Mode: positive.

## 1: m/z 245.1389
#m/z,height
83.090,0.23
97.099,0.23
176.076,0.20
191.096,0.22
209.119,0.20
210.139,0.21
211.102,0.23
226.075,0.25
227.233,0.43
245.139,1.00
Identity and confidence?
Tentative composition C12H21O5+. This scan alone may not settle the call. Some main peaks are unassigned, so the spectrum may be mixed. Observed at 166 s.

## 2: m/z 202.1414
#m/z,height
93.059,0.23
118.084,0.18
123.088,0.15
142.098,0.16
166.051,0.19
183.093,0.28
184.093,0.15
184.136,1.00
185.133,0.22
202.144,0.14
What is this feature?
Tentative composition C10H20NO3+. This scan alone may not settle the call. Some main peaks are unassigned, so the spectrum may be mixed. Observed at 179 s.

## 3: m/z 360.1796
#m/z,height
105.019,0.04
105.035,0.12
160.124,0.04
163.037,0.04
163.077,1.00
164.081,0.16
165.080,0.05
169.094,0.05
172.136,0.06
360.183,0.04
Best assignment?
[M+NH4]+ of C20H22O5; a weak lead is Di(propylene glycol) dibenzoate, CC(COCC(C)OC(=O)c1ccccc1)OC(=O)c1ccccc1 or something close to it. Class: Benzene and substituted derivatives. This scan alone may not settle the call. Observed at 182 s.
Annotated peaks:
- 163.037 C9H7O3+
- 163.077 C10H11O2+
- 360.183 C20H26NO5+ precursor
Chance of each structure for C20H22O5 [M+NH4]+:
- Di(propylene glycol) dibenzoate, CC(COCC(C)OC(=O)c1ccccc1)OC(=O)c1ccccc1 0.28
- 2-(2-benzoyloxypropoxy)propyl benzoate, CC(COC(=O)c1ccccc1)OCC(C)OC(=O)c1ccccc1 0.11
- 3-(3-benzoyloxypropoxy)propyl benzoate, O=C(OCCCOCCCOC(=O)c1ccccc1)c1ccccc1 0.08
- 2-(1-benzoyloxypropan-2-yloxy)propyl benzoate, CC(COC(=O)c1ccccc1)OC(C)COC(=O)c1ccccc1 0.06
- something else 0.47

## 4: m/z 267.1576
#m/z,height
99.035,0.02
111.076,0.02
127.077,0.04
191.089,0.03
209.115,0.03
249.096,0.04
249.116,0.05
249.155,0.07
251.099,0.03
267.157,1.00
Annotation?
Tentative composition C15H23O4+. This scan alone may not settle the call. Observed at 176 s.

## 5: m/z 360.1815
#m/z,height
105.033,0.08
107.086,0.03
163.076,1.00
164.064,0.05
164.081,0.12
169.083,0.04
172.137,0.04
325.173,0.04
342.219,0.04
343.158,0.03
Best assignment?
[M+NH4]+ of C20H22O5; probably Di(propylene glycol) dibenzoate, CC(COCC(C)OC(=O)c1ccccc1)OC(=O)c1ccccc1 or a near isomer. Class: Benzene and substituted derivatives. Observed at 183 s.
Annotated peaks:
- 105.033 C7H5O+
- 163.076 C10H11O2+
Chance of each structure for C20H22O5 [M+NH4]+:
- Di(propylene glycol) dibenzoate, CC(COCC(C)OC(=O)c1ccccc1)OC(=O)c1ccccc1 0.48
- 2-(2-benzoyloxypropoxy)propyl benzoate, CC(COC(=O)c1ccccc1)OCC(C)OC(=O)c1ccccc1 0.21
- 2-(1-benzoyloxypropan-2-yloxy)propyl benzoate, CC(COC(=O)c1ccccc1)OC(C)COC(=O)c1ccccc1 0.11
- 3-(3-benzoyloxypropoxy)propyl benzoate, O=C(OCCCOCCCOC(=O)c1ccccc1)c1ccccc1 0.09
- something else 0.11

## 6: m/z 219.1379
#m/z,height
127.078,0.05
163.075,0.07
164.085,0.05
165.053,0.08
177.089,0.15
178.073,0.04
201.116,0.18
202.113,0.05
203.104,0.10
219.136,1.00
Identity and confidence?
Tentative composition C14H19O2+. This spectrum alone may not be enough to confirm it. Observed at 156 s.

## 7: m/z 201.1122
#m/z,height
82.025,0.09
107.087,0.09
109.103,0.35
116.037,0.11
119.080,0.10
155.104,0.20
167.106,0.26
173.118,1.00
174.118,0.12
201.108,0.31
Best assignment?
Tentative composition C10H17O4+. This scan alone may not settle the call. Observed at 171 s.

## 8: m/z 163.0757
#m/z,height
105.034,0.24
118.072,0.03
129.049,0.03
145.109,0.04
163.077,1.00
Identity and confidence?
Tentative composition C10H11O2+. Possibly formed in the source. Observed at 171 s.
Annotated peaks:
- 105.034 C7H5O+ (loss of C3H6O)
- 163.077 C10H11O2+ precursor

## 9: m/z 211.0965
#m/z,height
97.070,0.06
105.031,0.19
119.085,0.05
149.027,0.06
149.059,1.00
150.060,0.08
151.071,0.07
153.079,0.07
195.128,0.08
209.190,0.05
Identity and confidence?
Likely 2-(2-Hydroxyethoxy)ethyl benzoate, O=C(OCCOCCO)c1ccccc1 (C11H14O4, [M+H]+). Class: Benzene and substituted derivatives. This scan alone may not settle the call. Observed at 167 s.
Annotated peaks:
- 119.085 C9H11+ (loss of C2H4O4)
- 149.059 C9H9O2+ (loss of C2H6O2)
Chance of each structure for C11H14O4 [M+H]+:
- 2-(2-Hydroxyethoxy)ethyl benzoate, O=C(OCCOCCO)c1ccccc1 0.77
- something else 0.23

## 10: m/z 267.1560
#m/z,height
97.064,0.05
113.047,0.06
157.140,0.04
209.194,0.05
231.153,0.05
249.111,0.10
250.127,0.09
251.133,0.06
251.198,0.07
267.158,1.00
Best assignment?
Tentative composition C15H23O4+. This scan alone may not settle the call. Observed at 177 s.

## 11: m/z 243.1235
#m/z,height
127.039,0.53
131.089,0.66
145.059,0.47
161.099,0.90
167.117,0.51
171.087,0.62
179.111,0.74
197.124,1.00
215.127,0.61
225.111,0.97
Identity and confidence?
Tentative composition C12H19O5+. This scan alone may not settle the call. Some main peaks are unassigned, so the spectrum may be mixed. Observed at 177 s.

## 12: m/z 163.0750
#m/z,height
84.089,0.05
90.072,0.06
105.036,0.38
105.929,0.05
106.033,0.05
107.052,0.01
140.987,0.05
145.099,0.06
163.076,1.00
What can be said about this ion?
Ion formula C10H11O2+; adduct and structure open. This scan alone may not settle the call. Observed at 169 s.

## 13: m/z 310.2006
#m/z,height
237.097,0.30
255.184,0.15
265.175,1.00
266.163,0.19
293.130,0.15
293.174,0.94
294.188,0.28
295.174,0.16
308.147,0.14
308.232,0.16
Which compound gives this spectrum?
Precursor loses NH3 to 293.174. Observed at 156 s.

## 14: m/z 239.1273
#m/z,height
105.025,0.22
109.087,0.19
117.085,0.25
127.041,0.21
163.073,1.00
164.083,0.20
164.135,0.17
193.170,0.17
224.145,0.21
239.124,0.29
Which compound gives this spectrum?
Tentative composition C13H19O4+. This scan alone may not settle the call. Observed at 174 s.

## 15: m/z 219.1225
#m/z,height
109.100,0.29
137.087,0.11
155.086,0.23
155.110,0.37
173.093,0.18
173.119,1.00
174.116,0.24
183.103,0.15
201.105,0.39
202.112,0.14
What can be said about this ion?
Ion formula C10H19O5+; adduct and structure open. This scan alone may not settle the call. Observed at 172 s.

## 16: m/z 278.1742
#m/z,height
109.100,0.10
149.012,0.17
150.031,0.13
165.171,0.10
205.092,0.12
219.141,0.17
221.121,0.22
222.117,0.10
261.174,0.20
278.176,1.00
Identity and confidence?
Candidate ion formulas, none certain: C16H24NO3+ 0.30. Observed at 154 s.

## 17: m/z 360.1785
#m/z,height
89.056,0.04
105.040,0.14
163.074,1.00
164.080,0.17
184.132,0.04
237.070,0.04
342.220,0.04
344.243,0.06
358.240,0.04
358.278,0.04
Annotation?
Tentative composition C20H26NO5+. Observed at 179 s.
Annotated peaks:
- 163.074 C10H11O2+

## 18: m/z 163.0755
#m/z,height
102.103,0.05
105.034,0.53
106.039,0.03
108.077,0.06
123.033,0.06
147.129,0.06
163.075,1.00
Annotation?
Tentative composition C10H11O2+. Possibly formed in the source. Observed at 167 s.
Annotated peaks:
- 105.034 C7H5O+ (loss of C3H6O)
- 163.075 C10H11O2+ precursor

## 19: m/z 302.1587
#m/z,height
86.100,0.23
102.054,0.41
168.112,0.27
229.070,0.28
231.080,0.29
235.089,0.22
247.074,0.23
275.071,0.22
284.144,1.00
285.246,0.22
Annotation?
Ion formula C14H24NO6+; adduct and structure open. This scan alone may not settle the call. Some main peaks are unassigned, so the spectrum may be mixed. Observed at 171 s.

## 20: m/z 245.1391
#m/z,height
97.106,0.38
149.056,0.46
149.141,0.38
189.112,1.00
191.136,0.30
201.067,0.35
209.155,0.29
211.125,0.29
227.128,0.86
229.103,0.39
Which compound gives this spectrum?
Precursor loses H2O to 227.128. Fragments with one fitting formula: 149.141 C5H17N4O+. Observed at 181 s.

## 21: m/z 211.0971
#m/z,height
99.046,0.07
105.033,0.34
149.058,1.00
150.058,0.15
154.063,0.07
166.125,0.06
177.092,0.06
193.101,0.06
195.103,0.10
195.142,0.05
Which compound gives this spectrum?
Likely 2-(2-Hydroxyethoxy)ethyl benzoate, O=C(OCCOCCO)c1ccccc1 (C11H14O4, [M+H]+). Class: Benzene and substituted derivatives. This scan alone may not settle the call. Observed at 168 s.
Annotated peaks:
- 99.046 C5H7O2+
- 105.033 C7H5O+ benzoyl
- 149.058 C9H9O2+ (loss of C2H6O2)
Chance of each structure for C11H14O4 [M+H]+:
- 2-(2-Hydroxyethoxy)ethyl benzoate, O=C(OCCOCCO)c1ccccc1 0.76
- something else 0.24

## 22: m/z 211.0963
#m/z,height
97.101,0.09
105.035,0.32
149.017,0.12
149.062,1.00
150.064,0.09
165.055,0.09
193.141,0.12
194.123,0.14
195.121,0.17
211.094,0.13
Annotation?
Tentative composition C11H15O4+. Some main peaks are unassigned, so the spectrum may be mixed. Observed at 165 s.

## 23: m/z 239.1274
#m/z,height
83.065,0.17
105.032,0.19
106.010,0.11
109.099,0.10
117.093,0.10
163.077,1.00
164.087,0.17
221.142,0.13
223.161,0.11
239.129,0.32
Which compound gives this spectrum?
Tentative composition C13H19O4+. Observed at 176 s.
Annotated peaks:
- 105.032 C7H5O+
- 163.077 C10H11O2+ (loss of C3H8O2)
- 239.129 C13H19O4+ precursor
Chance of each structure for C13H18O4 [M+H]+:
- 1-(2-hydroxypropoxy)propan-2-yl benzoate, CC(O)COCC(C)OC(=O)c1ccccc1 0.38
- something else 0.62

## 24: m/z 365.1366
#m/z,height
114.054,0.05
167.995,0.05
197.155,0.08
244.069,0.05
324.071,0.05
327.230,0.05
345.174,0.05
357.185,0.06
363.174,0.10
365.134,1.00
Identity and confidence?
Ion formula C20H22NaO5+; adduct and structure open. This ion alone may not settle the call. Observed at 183 s.

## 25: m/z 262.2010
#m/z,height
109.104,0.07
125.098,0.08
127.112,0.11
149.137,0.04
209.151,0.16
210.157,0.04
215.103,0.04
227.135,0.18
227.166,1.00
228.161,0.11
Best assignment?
Tentative composition C13H28NO4+. Observed at 176 s.
Annotated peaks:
- 125.098 C8H13O+
- 127.112 C8H15O+
- 227.166 C13H23O3+ (loss of H2O + NH3)
- 228.161 C12H22NO3+ (loss of CH6O)

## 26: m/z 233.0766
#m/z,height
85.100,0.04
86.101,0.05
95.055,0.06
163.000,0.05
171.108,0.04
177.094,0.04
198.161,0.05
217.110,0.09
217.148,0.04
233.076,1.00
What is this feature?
Tentative composition C11H14NaO4+. This ion alone may not settle the call. Observed at 170 s.

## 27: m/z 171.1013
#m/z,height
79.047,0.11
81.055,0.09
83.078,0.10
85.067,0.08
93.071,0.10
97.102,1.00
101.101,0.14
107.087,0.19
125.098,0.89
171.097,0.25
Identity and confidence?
Ion C9H15O3+, likely [M+H]+ of C9H14O3; structure open. This scan alone may not settle the call. Observed at 188 s.
Annotated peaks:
- 93.071 C7H9+ (loss of C2H6O3)
- 97.102 C7H13+ (loss of C2H2O3)
- 107.087 C8H11+ (loss of CH2O2 + H2O)

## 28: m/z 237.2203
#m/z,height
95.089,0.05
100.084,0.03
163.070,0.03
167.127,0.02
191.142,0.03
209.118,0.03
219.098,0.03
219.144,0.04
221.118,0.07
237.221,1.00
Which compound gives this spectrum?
No confident match or formula. Observed at 153 s.

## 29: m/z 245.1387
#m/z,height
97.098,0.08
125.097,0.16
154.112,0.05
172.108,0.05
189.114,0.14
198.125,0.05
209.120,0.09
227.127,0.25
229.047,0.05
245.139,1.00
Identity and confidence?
Ion formula C12H21O5+; adduct and structure open. This scan alone may not settle the call. Observed at 180 s.
Annotated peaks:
- 125.097 C8H13O+
- 189.114 C9H17O4+ (loss of C3H4O)
- 227.127 C12H19O4+ (loss of H2O)
- 245.139 C12H21O5+ precursor

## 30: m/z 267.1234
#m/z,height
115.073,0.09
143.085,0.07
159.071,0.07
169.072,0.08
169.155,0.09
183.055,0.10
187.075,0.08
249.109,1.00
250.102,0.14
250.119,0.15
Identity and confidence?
Tentative composition C15H15N4O+. This scan alone may not settle the call. Observed at 173 s.

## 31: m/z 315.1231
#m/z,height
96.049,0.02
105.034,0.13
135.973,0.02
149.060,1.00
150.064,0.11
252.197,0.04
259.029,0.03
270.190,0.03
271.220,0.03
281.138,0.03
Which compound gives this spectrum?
Likely Diethylene glycol dibenzoate, O=C(OCCOCCOC(=O)c1ccccc1)c1ccccc1 (C18H18O5, [M+H]+). This scan alone may not settle the call. Observed at 180 s.
Annotated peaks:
- 105.034 C7H5O+ benzoyl
- 149.060 C9H9O2+
Chance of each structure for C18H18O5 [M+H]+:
- Diethylene glycol dibenzoate, O=C(OCCOCCOC(=O)c1ccccc1)c1ccccc1 0.87
- something else 0.13

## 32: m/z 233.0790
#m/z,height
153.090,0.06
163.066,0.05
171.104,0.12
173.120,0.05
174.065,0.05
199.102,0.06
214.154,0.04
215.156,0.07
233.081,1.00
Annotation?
Tentative composition C11H14NaO4+. This ion alone may not settle the call. Observed at 176 s.

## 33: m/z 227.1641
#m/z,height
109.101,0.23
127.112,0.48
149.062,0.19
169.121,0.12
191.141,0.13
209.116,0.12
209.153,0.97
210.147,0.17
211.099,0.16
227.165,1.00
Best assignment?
Ion C13H23O3+, likely [M+H]+ of C13H22O3; structure open. Observed at 180 s.
Annotated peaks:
- 109.101 C8H13+
- 127.112 C8H15O+
- 169.121 C10H17O2+ (loss of C3H6O)
- 209.153 C13H21O2+ (loss of H2O)
- 227.165 C13H23O3+ precursor

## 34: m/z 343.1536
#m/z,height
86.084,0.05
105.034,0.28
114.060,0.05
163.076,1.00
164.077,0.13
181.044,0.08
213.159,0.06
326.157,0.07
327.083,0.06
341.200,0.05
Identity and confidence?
Tentatively Di(propylene glycol) dibenzoate, CC(COCC(C)OC(=O)c1ccccc1)OC(=O)c1ccccc1 (C20H22O5, [M+H]+). Observed at 169 s.
Annotated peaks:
- 105.034 C7H5O+
- 163.076 C10H11O2+
Chance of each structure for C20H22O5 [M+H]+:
- Di(propylene glycol) dibenzoate, CC(COCC(C)OC(=O)c1ccccc1)OC(=O)c1ccccc1 0.63
- 2-(2-benzoyloxypropoxy)propyl benzoate, CC(COC(=O)c1ccccc1)OCC(C)OC(=O)c1ccccc1 0.08
- 3-(3-benzoyloxypropoxy)propyl benzoate, O=C(OCCCOCCCOC(=O)c1ccccc1)c1ccccc1 0.07
- something else 0.22

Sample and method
Organism or sample type: Homo sapiens
MS platform: maXis
Treatment: decomposition of donor body outdoors
Material: skin swab
Method: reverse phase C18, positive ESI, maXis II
Extract: 80% methanol
Clinical group: deceased
Study: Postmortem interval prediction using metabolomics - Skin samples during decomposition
